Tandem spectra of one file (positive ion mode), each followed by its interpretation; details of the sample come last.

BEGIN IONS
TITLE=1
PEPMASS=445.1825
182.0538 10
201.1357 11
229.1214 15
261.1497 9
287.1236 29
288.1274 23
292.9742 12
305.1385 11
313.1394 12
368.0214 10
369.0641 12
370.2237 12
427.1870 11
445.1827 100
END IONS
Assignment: Ion formula C22H30NaO8+; adduct and structure open. RT = 252 s

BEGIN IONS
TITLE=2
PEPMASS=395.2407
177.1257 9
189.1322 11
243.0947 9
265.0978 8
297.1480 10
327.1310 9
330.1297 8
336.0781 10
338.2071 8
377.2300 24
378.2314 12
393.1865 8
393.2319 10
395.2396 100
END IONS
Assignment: Ion formula probably C20H36NaO6+. RT = 259 s

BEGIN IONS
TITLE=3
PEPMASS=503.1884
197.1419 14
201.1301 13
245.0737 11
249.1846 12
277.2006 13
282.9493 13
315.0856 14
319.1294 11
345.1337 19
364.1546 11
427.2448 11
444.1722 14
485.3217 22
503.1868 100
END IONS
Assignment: Ion formula probably C24H32NaO10+. This ion alone may not settle the call. RT = 266 s

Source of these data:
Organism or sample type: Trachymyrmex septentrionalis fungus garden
Acquired on: maXis
Material: fungus garden
Extract: dichloromethane/methanol
Method: C18 reversed phase, ESI, maXis Q-TOF
Data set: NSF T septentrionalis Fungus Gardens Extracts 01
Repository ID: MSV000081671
